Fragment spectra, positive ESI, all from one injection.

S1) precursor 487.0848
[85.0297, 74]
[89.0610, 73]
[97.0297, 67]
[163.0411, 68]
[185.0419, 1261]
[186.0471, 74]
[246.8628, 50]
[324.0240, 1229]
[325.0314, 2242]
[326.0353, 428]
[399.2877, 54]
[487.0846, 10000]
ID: Tentatively Hyperoside, O=c1c(OC2OC(CO)C(O)C(O)C2O)c(-c2ccc(O)c(O)c2)oc2cc(O)cc(O)c12 or a related isomer (C21H20O12, [M+Na]+). Class: Flavonoids. It comes off at 157 s.
Peak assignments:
- 185.0419 C6H10NaO5+
- 324.0240 C15H9NaO7+•
- 325.0314 C15H10NaO7+ loss of C6H10O5
- 487.0846 precursor
Structure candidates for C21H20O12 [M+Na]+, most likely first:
- Hyperoside, O=c1c(OC2OC(CO)C(O)C(O)C2O)c(-c2ccc(O)c(O)c2)oc2cc(O)cc(O)c12 63%
- Isoquercitroside, O=c1c(OC2OC(C(O)CO)C(O)C2O)c(-c2ccc(O)c(O)c2)oc2cc(O)cc(O)c12 8%
- not listed 29%

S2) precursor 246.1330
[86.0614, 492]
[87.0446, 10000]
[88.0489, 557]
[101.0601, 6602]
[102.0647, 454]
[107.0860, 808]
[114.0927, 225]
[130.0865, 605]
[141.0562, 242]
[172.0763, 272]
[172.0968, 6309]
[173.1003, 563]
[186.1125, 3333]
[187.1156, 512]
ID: C11H20NO5+; most likely C11H19NO5 as [M+H]+. No structure assigned. Class: Carboxylic acids and derivatives. It comes off at 154 s.
Peak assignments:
- 87.0446 C4H7O2+ loss of C7H13NO3
- 101.0601 C5H9O2+ loss of C6H11NO3
- 107.0860 C8H11+ loss of C3H9NO5
- 130.0865 C6H12NO2+ loss of C5H8O3
- 172.0968 C8H14NO3+ loss of C3H6O2
- 186.1125 C9H16NO3+ loss of C2H4O2
Structure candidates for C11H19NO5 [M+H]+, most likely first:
- CCC(=O)OCCN(CCOC(C)=O)C(C)=O (in silico) 14%
- CCC(=O)N(CCOC(C)=O)CCOC(C)=O (in silico) 5%
- not listed 81%

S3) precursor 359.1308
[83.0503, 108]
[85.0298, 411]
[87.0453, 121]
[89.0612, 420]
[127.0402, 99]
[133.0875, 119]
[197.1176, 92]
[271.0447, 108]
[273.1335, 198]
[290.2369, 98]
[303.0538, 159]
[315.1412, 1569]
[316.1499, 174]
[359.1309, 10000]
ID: C14H24NaO9+; most likely C14H24O9 as [M+Na]+. No structure assigned. It comes off at 153 s.
Peak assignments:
- 127.0402 C6H7O3+
- 197.1176 C11H17O3+ loss of C3H7NaO6
- 273.1335 C13H21O6+ loss of CH3NaO3
- 315.1412 C13H24NaO7+ loss of CO2
- 359.1309 precursor

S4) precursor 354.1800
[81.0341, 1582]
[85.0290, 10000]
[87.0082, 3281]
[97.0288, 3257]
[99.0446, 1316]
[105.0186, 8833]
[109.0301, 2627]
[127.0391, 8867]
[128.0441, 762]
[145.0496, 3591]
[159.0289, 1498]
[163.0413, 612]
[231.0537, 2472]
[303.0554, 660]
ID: Small ions: 105.0186 C3H5O4+, 99.0446 C5H7O2+, 97.0288 C5H5O2+, 87.0082 C3H3O3+, 85.0290 C4H5O2+, 81.0341 C5H5O+. It comes off at 150 s.

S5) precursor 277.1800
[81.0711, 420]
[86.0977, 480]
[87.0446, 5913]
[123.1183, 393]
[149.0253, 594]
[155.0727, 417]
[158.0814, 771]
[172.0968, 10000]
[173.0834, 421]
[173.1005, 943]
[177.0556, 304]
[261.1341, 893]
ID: Tentative composition C17H25O3+. The call may need more than this one scan. Much of the strong signal is not assigned to this ion. It comes off at 160 s.

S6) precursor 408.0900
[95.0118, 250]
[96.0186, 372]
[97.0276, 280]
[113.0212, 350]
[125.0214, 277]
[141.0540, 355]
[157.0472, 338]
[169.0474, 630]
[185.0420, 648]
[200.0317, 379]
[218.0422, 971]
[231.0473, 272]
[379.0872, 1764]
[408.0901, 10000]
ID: Tentative composition C16H19NNaO10+. A better scan would help confirm this. It comes off at 146 s.
Peak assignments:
- 113.0212 C3H6NaO3+
- 125.0214 C4H6NaO3+
- 141.0540 C7H9O3+
- 157.0472 C5H10NaO4+
- 169.0474 C6H10NaO4+
- 185.0420 C6H10NaO5+
- 200.0317 C9H7NNaO3+
- 218.0422 C9H9NNaO4+ loss of C7H10O6
- 231.0473 C7H12NaO7+ loss of C9H7NO3
- 379.0872 C15H18NNaO9+•
- 408.0901 precursor

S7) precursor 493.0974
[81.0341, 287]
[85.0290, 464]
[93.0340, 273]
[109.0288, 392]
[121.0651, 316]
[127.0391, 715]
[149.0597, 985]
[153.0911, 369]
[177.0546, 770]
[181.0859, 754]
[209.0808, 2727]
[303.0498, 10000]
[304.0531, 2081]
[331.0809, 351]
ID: C22H21O13+; most likely C22H20O13 as [M+H]+. No structure assigned. It comes off at 165 s.
Peak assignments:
- 85.0290 C4H5O2+
- 127.0391 C6H7O3+
- 149.0597 C9H9O2+
- 177.0546 C10H9O3+
- 181.0859 C10H13O3+
- 209.0808 C11H13O4+
- 303.0498 C15H11O7+ loss of C7H10O6
Structure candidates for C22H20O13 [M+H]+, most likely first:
- O=COCC1OC(Oc2c(-c3ccc(O)c(O)c3)oc3cc(O)cc(O)c3c2=O)C(O)C(O)C1O (in silico) 6%
- O=CC1(Oc2c(-c3ccc(O)c(O)c3)oc3cc(O)cc(O)c3c2=O)OC(CO)C(O)C(O)C1O 4%
- not listed 90%

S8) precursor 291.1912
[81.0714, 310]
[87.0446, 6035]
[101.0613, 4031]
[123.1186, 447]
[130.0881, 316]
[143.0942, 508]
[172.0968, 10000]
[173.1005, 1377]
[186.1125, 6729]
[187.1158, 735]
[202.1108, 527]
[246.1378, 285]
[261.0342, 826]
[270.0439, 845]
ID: Ranked ion formulas (unconfirmed): C13H27N2O5+ (47% of fragment height). Small ions: 87.0446 C4H7O2+. It comes off at 153 s.

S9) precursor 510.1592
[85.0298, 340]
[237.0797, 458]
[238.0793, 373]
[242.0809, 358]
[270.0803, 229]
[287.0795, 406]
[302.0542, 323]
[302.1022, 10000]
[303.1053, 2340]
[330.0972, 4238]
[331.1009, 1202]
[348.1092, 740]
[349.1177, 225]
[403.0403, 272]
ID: C23H28NO12+; most likely C23H27NO12 as [M+H]+. No structure assigned. It comes off at 166 s.
Peak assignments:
- 302.1022 C16H16NO5+
- 330.0972 C17H16NO6+ loss of C6H12O6
- 348.1092 C17H18NO7+ loss of C6H10O5

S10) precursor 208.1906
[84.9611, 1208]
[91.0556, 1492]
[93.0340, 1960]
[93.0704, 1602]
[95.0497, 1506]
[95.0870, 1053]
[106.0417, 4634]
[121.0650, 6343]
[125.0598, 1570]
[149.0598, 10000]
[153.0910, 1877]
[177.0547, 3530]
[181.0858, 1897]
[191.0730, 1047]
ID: Not annotated. It comes off at 152 s.

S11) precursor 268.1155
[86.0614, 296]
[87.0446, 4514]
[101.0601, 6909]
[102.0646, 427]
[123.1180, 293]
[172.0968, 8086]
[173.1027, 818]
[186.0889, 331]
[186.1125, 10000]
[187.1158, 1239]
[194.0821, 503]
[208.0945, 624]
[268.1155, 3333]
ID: C11H19NNaO5+; most likely C11H19NO5 as [M+Na]+. No structure assigned. Class: Carboxylic acids and derivatives. This ion alone may not settle the call. It comes off at 153 s.
Peak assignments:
- 87.0446 C4H7O2+ loss of C7H12NNaO3
- 101.0601 C5H9O2+ loss of C6H10NNaO3
- 172.0968 C8H14NO3+ loss of C3H5NaO2
- 186.1125 C9H16NO3+ loss of C2H3NaO2
- 194.0821 C10H12NO3+ loss of CH7NaO2
- 208.0945 C9H15NNaO3+ loss of C2H4O2
- 268.1155 precursor

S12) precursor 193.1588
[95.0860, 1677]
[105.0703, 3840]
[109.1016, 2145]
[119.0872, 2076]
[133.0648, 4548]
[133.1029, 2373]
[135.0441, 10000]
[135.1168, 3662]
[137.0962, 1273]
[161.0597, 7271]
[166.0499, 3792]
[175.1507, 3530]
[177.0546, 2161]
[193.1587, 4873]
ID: Ion formula C13H21O+; adduct and structure open. A better scan would help confirm this. Much of the strong signal is not assigned to this ion. It comes off at 164 s.

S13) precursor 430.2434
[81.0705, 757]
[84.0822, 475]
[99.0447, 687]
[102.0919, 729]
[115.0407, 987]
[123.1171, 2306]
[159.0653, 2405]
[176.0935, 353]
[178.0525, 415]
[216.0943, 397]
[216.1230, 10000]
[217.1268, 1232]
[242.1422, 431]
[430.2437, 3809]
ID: Likely COC(=O)CCC(=O)OCCN1C(C)(C)CC(OC(=O)CCC(=O)OC)CC1(C)C (C21H35NO8, [M+H]+). Class: Carboxylic acids and derivatives. It comes off at 159 s.
Peak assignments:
- 81.0705 C6H9+
- 99.0447 C5H7O2+
- 102.0919 C5H12NO+
- 123.1171 C9H15+
- 159.0653 C7H11O4+ from *CCOC(=O)CCC(=O)OC
- 216.1230 C10H18NO4+
- 430.2437 precursor
Structure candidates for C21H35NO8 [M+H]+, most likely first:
- COC(=O)CCC(=O)OCCN1C(C)(C)CC(OC(=O)CCC(=O)OC)CC1(C)C 78%
- not listed 22%

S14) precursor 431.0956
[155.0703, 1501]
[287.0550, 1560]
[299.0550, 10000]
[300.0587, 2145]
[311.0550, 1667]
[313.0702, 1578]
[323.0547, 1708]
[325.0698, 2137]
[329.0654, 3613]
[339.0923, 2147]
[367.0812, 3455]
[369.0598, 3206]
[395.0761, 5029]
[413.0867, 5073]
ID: C21H19O10+; most likely C21H18O10 as [M+H]+. No structure assigned. Class: Flavonoids. It comes off at 167 s.
Peak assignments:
- 155.0703 C8H11O3+
- 287.0550 C15H11O6+ loss of C6H8O4
- 299.0550 C16H11O6+ loss of C5H8O4
- 311.0550 C17H11O6+ loss of C4H8O4
- 313.0702 C17H13O6+ loss of C4H6O4
- 323.0547 C18H11O6+ loss of C3H8O4
- 325.0698 C18H13O6+ loss of C3H6O4
- 329.0654 C17H13O7+ loss of C4H6O3
- 367.0812 C20H15O7+ loss of CH2O2 + H2O
- 369.0598 C19H13O8+ loss of C2H6O2
- 395.0761 C21H15O8+ loss of 2 H2O
- 413.0867 C21H17O9+ loss of H2O
Structure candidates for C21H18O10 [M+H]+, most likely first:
- Derhamnosylmaysin, CC1OC(c2c(O)cc3oc(-c4ccc(O)c(O)c4)cc(=O)c3c2O)C(O)C(O)C1=O 12%
- not listed 88%

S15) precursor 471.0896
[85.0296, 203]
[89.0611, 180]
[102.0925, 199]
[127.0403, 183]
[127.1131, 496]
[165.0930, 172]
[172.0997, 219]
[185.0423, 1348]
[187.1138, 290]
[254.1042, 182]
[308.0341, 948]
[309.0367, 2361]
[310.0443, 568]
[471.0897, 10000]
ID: Tentatively Kaempferol-3-O-glucoside, O=c1c(OC2OC(CO)C(O)C(O)C2O)c(-c2ccc(O)cc2)oc2cc(O)cc(O)c12 or a related isomer (C21H20O11, [M+Na]+). A better scan would help confirm this. It comes off at 167 s.
Peak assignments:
- 85.0296 C4H5O2+
- 185.0423 C6H10NaO5+
- 309.0367 C15H10NaO6+ loss of C6H10O5
- 310.0443 C15H11NaO6+•
- 471.0897 precursor
Structure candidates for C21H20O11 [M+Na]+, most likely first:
- Kaempferol-3-O-glucoside, O=c1c(OC2OC(CO)C(O)C(O)C2O)c(-c2ccc(O)cc2)oc2cc(O)cc(O)c12 30%
- Cyanidin 3-Galactoside, [O-]c1cc(-c2[o+]c3cc(O)cc(O)c3cc2OC2OC(CO)C(O)C(O)C2O)ccc1O 9%
- kaempferol-7-O-hexoside, O=c1c(O)c(-c2ccc(O)cc2)oc2cc(OC3OC(CO)C(O)C(O)C3O)cc(O)c12 3%
- not listed 58%

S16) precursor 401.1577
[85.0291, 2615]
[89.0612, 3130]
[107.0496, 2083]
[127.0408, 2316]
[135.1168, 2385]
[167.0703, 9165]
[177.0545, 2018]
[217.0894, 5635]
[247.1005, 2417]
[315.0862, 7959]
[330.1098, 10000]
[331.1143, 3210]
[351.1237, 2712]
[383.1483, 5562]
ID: C22H25O7+; most likely C22H24O7 as [M+H]+. No structure assigned. It comes off at 162 s.
Peak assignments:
- 85.0291 C4H5O2+
- 107.0496 C7H7O+
- 135.1168 C10H15+
- 167.0703 C9H11O3+
- 177.0545 C10H9O3+
- 315.0862 C17H15O6+ loss of C5H10O
- 330.1098 C18H18O6+•
- 351.1237 C21H19O5+ loss of CH6O2
- 383.1483 C22H23O6+ loss of H2O
Structure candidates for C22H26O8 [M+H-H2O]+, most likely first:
- syringaresinol, COc1cc(C2OCC3C(c4cc(OC)c(O)c(OC)c4)OCC23)cc(OC)c1O 17%
- not listed 83%

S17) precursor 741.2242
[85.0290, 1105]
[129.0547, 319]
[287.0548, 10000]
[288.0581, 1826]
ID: Tentatively CC1OC(Oc2c(-c3ccc(O)cc3)oc3cc(OC4OC(CO)C(O)C(O)C4OC4OC(C)C(O)C(O)C4O)cc(O)c3c2=O)C(O)C(O)C1O or a related isomer (C33H40O19, [M+H]+). Class: Flavonoids. It comes off at 147 s.
Peak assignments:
- 85.0290 C4H5O2+
- 287.0548 C15H11O6+
Structure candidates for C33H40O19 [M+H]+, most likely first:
- Kaempferol-3-Glucoside-2''-Rhamnoside-7-Rhamnoside, CC1OC(Oc2cc(O)c3c(=O)c(OC4OC(CO)C(O)C(O)C4OC4OC(C)C(O)C(O)C4O)c(-c4ccc(O)cc4)oc3c2)C(O)C(O)C1O 16%
- CC1OC(Oc2cc(O)c3c(=O)c(OC4OC(C)C(O)C(O)C4OC4OC(CO)C(O)C(O)C4O)c(-c4ccc(O)cc4)oc3c2)C(O)C(O)C1O 10%
- CC1OC(Oc2c(-c3ccc(O)cc3)oc3cc(OC4OC(CO)C(O)C(O)C4OC4OC(C)C(O)C(O)C4O)cc(O)c3c2=O)C(O)C(O)C1O 9%
- CC1OC(Oc2cc(O)c3c(=O)c(OC4OC(C)C(OC5OC(CO)C(O)C(O)C5O)C(O)C4O)c(-c4ccc(O)cc4)oc3c2)C(O)C(O)C1O 8%
- not listed 57%

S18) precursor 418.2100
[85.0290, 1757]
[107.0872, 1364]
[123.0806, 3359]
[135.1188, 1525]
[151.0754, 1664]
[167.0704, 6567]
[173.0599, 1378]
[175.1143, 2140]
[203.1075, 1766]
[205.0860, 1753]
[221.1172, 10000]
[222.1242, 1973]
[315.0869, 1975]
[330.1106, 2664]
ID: Small ions: 85.0290 C4H5O2+. It comes off at 153 s.

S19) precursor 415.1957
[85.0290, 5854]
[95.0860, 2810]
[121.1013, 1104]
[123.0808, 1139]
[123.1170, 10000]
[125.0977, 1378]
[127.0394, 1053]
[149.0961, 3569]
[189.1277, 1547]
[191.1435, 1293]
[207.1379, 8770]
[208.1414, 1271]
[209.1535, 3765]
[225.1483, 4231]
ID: C20H31O9+; most likely C20H30O9 as [M+H]+. No structure assigned. It comes off at 149 s.
Peak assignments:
- 85.0290 C4H5O2+
- 95.0860 C7H11+
- 121.1013 C9H13+
- 123.0808 C8H11O+
- 123.1170 C9H15+
- 127.0394 C6H7O3+
- 149.0961 C10H13O+
- 189.1277 C13H17O+
- 191.1435 C13H19O+
- 207.1379 C13H19O2+
- 209.1535 C13H21O2+
- 225.1483 C13H21O3+ loss of C7H10O6

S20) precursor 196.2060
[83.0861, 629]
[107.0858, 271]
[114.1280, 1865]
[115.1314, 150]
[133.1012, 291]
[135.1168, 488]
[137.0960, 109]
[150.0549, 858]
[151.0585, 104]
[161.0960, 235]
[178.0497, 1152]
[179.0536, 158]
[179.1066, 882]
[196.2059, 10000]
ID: Tentatively N,N-Dicyclohexylmethylamine, CN(C1CCCCC1)C1CCCCC1 (C13H25N, [M+H]+). It comes off at 148 s.

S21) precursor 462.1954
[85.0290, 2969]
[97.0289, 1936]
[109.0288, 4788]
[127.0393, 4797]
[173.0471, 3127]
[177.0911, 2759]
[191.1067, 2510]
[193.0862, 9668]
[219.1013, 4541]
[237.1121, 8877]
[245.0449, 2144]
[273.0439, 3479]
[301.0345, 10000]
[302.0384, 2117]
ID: Ion formula C20H32NO11+; adduct and structure open. It comes off at 155 s.
Peak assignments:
- 85.0290 C4H5O2+
- 97.0289 C5H5O2+
- 109.0288 C6H5O2+
- 127.0393 C6H7O3+
- 173.0471 C10H7NO2+•
- 177.0911 C11H13O2+
- 191.1067 C12H15O2+
- 193.0862 C11H13O3+
- 219.1013 C13H15O3+
- 237.1121 C13H17O4+
- 245.0449 C13H9O5+

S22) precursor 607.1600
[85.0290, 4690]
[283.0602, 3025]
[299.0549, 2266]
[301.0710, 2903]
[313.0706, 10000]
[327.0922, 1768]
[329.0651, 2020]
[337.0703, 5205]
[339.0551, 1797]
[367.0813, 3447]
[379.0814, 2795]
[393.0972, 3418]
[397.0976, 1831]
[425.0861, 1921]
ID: Ranked ion formulas (unconfirmed): C27H31N2O12S+ (96% of fragment height). Small ions: 85.0290 C4H5O2+. It comes off at 165 s.

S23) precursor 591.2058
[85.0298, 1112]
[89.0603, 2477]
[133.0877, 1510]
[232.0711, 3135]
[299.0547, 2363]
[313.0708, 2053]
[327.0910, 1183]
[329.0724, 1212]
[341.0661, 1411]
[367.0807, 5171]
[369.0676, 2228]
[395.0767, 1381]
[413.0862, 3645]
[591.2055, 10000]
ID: Tentatively Guaiacylglycerol beta-sinapyl ether 7-O-glucoside, COc1cc(C(OC2OC(CO)C(O)C(O)C2O)C(CO)Oc2c(OC)cc(C=CCO)cc2OC)ccc1O or a related isomer (C27H36O13, [M+Na]+). It comes off at 149 s.
Peak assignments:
- 89.0603 C4H9O2+
- 232.0711 C11H13NaO4+•
- 313.0708 C17H13O6+
- 327.0910 C9H20NaO11+
- 329.0724 C10H17O12+
- 367.0807 C18H16NaO7+
- 369.0676 C12H17O13+
- 413.0862 C19H18NaO9+ loss of C8H18O4
- 591.2055 precursor
Structure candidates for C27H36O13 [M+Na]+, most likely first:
- Guaiacylglycerol beta-sinapyl ether 7-O-glucoside, COc1cc(C(OC2OC(CO)C(O)C(O)C2O)C(CO)Oc2c(OC)cc(C=CCO)cc2OC)ccc1O 24%
- COc1cc(C(O)C(COC2OC(CO)C(O)C(O)C2O)Oc2c(OC)cc(C=CCO)cc2OC)ccc1O 5%
- Citrusin B, COc1cc(C(O)C(CO)Oc2c(OC)cc(C=CCO)cc2OC)ccc1OC1OC(CO)C(O)C(O)C1O 4%
- not listed 67%

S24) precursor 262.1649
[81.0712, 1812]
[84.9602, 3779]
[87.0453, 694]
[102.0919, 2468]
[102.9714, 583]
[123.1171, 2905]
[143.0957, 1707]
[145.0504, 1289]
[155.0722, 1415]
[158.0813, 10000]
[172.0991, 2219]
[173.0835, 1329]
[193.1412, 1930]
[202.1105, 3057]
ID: Tentative composition C12H24NO5+. It comes off at 146 s.

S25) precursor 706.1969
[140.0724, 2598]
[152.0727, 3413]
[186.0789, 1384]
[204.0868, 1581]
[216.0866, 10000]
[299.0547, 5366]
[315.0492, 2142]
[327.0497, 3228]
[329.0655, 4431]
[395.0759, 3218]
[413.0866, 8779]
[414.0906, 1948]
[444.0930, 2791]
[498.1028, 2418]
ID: Tentative composition C32H36NO17+. It comes off at 161 s.
Peak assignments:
- 204.0868 C8H14NO5+
- 216.0866 C9H14NO5+
- 299.0547 C16H11O6+
- 315.0492 C16H11O7+
- 327.0497 C17H11O7+
- 329.0655 C17H13O7+
- 395.0759 C21H15O8+
- 413.0866 C21H17O9+
- 444.0930 C21H18NO10+
- 498.1028 C24H20NO11+

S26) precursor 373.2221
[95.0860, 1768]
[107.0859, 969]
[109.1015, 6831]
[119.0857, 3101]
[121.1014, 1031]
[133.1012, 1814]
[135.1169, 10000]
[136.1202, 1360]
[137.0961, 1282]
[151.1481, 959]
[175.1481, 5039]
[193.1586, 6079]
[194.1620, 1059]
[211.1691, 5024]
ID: C19H33O7+; most likely C19H32O7 as [M+H]+. No structure assigned. Class: Fatty Acyls. It comes off at 163 s.
Peak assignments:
- 95.0860 C7H11+
- 107.0859 C8H11+
- 109.1015 C8H13+
- 119.0857 C9H11+
- 121.1014 C9H13+
- 133.1012 C10H13+
- 135.1169 C10H15+
- 137.0961 C9H13O+
- 151.1481 C11H19+
- 175.1481 C13H19+ loss of C6H14O7
- 193.1586 C13H21O+ loss of C6H12O6
- 211.1691 C13H23O2+ loss of C6H10O5
Structure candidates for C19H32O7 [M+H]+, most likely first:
- CC1=CC(=O)CC(C)(C)C1CCC(C)OC1OC(CO)C(O)C(O)C1O 12%
- not listed 88%

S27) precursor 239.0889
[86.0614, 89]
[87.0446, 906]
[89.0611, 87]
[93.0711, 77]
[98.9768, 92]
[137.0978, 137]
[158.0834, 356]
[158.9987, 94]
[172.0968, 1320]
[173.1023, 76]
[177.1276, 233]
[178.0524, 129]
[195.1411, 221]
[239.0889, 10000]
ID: Tentative composition C10H16NaO5+. This ion alone may not settle the call. It comes off at 146 s.

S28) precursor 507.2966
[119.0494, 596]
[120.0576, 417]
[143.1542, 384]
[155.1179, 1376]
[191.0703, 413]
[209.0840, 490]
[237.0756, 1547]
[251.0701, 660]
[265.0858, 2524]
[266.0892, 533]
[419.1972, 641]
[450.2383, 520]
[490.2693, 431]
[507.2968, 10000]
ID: Ranked ion formulas (unconfirmed): C29H39N4O4+ (87% of fragment height). If right, neutral C29H38N4O4, [M+H]+. If C29H39N4O4+: main product ions: 490.2693 C29H36N3O4+, 450.2383 C26H32N3O4+, 419.1972 C25H27N2O4+, 265.0858 C17H13O3+, 251.0701 C16H11O3+, 191.0703 C11H11O3+, 155.1179 C8H15N2O+, 143.1542 C8H19N2+, 119.0494 C8H7O+. Precursor loses NH3 to 490.2693. It comes off at 164 s.

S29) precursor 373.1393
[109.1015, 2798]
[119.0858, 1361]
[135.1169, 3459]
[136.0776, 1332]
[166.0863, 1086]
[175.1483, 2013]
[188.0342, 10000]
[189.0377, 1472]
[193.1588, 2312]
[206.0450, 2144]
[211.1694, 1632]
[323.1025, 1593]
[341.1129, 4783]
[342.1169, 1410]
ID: C19H21N2O6+; most likely C19H20N2O6 as [M+H]+. No structure assigned. A better scan would help confirm this. It comes off at 159 s.
Peak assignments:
- 109.1015 C8H13+
- 119.0858 C9H11+
- 135.1169 C10H15+
- 166.0863 C9H12NO2+
- 188.0342 C10H6NO3+ loss of C9H15NO3
- 206.0450 C10H8NO4+ loss of C9H13NO2
- 323.1025 C18H15N2O4+ loss of CH6O2
- 341.1129 C18H17N2O5+ loss of CH4O

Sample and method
Organism: Zea mays
MS platform: Q-Exactive
Sample: health: infected; method: Q-Exactive LC-MS/MS
Data set: 3D-Maize I
Accession: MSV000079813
